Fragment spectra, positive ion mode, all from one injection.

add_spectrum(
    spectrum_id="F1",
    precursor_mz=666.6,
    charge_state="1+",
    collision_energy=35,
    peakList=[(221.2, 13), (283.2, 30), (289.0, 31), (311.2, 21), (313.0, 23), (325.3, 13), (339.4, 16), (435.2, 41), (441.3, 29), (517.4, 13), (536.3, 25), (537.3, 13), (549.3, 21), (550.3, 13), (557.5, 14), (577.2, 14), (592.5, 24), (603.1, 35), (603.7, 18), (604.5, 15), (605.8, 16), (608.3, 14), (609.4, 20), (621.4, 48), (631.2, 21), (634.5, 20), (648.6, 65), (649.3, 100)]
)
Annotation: Ion formula probably C41H80NO5+. The call may need more than this one scan. tR 5.0 min.

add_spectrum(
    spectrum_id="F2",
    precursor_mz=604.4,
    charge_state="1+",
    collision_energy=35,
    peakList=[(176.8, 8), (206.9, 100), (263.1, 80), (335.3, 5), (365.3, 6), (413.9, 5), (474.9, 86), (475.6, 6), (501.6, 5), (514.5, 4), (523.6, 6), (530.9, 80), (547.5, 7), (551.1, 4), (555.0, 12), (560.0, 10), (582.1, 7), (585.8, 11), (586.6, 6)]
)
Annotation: Ion formula probably C34H54NO8+. The call may need more than this one scan. tR 5.1 min.

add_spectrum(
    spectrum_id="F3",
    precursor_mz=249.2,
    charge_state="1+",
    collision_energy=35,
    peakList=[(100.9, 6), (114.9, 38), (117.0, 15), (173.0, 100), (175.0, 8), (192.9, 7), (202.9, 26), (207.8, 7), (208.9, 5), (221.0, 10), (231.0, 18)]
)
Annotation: Ion formula probably C13H29O4+. The call may need more than this one scan. tR 5.2 min.

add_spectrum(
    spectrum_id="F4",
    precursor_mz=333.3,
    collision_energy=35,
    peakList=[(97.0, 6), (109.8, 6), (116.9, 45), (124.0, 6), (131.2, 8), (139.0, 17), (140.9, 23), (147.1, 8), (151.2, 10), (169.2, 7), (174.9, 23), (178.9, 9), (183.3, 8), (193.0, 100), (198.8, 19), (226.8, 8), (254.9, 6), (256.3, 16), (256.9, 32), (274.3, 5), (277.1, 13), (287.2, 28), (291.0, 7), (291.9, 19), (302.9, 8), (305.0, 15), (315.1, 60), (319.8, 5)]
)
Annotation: Ion formula probably C19H41O4+. The call may need more than this one scan. tR 5.4 min.

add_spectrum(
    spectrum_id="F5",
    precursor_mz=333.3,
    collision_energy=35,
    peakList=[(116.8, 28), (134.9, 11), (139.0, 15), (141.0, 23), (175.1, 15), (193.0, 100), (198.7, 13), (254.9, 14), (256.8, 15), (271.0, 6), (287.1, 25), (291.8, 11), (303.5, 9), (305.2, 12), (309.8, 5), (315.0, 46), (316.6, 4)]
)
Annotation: Ion formula probably C19H41O4+. The call may need more than this one scan. tR 6.2 min.

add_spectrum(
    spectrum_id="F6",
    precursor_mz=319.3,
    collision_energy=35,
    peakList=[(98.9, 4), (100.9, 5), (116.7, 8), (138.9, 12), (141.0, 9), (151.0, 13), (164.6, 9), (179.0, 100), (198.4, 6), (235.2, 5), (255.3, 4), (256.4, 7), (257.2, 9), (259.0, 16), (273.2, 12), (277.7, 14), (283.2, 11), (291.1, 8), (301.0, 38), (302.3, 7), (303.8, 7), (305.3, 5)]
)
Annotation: Ion formula probably C18H39O4+. The call may need more than this one scan. tR 6.2 min.

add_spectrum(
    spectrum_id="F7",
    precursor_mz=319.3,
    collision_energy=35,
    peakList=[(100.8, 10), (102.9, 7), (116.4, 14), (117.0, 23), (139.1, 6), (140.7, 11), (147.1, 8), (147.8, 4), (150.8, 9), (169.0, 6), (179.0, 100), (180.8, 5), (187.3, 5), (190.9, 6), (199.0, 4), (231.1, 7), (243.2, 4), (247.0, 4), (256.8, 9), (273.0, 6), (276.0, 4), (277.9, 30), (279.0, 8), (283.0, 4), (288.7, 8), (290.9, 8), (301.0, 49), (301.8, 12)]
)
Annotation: Ion formula probably C18H39O4+. The call may need more than this one scan. tR 6.8 min.

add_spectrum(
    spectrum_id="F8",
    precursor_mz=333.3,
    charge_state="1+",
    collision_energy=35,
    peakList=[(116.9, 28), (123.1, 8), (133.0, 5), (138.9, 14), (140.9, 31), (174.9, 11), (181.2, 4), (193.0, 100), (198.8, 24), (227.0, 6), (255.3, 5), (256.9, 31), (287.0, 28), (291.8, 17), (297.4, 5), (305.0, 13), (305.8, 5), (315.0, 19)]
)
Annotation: Ion formula probably C19H41O4+. The call may need more than this one scan. tR 7.1 min.

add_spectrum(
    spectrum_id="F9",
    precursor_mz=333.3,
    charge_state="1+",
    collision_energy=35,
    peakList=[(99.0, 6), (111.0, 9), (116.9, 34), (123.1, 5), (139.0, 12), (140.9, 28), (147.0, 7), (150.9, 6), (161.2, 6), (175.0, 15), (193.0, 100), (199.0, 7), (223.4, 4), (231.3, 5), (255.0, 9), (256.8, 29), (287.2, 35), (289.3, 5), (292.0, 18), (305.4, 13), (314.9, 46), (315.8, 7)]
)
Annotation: Ion formula probably C19H41O4+. The call may need more than this one scan. tR 7.6 min.

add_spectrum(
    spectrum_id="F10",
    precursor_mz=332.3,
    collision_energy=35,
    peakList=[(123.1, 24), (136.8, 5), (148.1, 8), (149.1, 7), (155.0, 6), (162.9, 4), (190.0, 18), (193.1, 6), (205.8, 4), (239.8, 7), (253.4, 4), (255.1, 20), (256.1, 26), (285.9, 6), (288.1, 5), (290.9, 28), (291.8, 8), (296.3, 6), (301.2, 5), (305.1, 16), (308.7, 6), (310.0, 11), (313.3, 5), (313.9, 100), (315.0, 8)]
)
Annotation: Ion formula probably C18H38NO4+. The call may need more than this one scan. tR 7.7 min.

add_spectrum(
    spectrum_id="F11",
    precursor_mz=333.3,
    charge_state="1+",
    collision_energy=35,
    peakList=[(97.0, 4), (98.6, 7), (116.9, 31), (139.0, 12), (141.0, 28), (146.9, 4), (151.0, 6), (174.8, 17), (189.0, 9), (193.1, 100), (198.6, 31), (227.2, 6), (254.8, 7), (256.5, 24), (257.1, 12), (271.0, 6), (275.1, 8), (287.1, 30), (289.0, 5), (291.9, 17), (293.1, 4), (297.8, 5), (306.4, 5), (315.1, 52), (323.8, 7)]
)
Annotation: Ion formula probably C19H41O4+. The call may need more than this one scan. tR 8.9 min.

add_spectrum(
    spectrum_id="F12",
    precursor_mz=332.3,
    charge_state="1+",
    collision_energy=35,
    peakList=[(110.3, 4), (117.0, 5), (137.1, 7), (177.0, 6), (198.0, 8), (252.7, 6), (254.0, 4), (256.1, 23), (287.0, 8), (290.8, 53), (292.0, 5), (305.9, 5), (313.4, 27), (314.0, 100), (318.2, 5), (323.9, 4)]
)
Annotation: Ion formula probably C18H38NO4+. The call may need more than this one scan. tR 9.3 min.

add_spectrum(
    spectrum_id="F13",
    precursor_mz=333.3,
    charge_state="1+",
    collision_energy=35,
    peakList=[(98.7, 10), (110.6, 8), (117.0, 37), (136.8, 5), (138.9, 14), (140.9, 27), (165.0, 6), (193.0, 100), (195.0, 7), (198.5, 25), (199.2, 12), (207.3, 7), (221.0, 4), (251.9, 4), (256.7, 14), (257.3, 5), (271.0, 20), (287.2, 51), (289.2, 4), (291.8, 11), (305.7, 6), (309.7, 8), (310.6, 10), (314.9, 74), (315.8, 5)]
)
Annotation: Ion formula probably C19H41O4+. The call may need more than this one scan. tR 9.4 min.

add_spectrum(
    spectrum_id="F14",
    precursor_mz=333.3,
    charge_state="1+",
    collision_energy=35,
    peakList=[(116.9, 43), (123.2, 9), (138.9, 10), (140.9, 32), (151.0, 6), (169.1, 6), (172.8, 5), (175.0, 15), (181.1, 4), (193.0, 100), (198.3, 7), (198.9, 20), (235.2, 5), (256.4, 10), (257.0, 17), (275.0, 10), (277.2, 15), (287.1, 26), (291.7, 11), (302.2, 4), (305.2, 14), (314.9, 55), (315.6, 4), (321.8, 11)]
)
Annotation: Ion formula probably C19H41O4+. The call may need more than this one scan. tR 9.8 min.

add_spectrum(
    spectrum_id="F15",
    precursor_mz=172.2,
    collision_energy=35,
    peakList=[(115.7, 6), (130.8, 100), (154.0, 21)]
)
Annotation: Ion formula probably C10H22NO+. The call may need more than this one scan. tR 10.0 min.

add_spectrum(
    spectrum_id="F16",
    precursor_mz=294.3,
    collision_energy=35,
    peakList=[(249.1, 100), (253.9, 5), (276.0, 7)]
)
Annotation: Ion formula probably C15H36NO4+. The call may need more than this one scan. tR 10.0 min.

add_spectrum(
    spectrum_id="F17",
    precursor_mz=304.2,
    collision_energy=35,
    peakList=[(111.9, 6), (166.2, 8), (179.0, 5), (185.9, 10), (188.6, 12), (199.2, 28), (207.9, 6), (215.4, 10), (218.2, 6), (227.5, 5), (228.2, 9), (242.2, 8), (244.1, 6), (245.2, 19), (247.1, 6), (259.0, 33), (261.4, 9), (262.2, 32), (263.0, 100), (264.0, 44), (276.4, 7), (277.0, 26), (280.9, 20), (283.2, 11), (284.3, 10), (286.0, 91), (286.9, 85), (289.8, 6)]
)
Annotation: Ion formula probably C16H34NO4+. The call may need more than this one scan. tR 10.4 min.

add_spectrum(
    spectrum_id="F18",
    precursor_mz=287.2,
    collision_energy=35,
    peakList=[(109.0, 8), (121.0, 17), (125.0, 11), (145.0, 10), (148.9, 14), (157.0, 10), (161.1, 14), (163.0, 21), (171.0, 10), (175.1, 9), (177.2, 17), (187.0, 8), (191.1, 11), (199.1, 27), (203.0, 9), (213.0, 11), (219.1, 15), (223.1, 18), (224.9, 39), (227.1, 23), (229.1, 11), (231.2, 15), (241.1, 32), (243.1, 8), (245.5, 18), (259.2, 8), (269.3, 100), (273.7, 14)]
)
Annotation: Ion formula probably C16H31O4+. The call may need more than this one scan. The spectrum may be mixed. tR 10.6 min.

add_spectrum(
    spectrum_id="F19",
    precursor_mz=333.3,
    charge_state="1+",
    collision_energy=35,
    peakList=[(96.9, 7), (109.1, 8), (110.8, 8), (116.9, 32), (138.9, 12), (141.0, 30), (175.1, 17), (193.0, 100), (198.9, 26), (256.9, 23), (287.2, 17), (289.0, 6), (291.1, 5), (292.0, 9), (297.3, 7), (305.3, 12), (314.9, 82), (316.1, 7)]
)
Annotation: Ion formula probably C19H41O4+. The call may need more than this one scan. tR 10.8 min.

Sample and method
Instrument: LTQ-FT (Thermo Fisher Scientific)
Sample metadata: blank or medium control
Dataset: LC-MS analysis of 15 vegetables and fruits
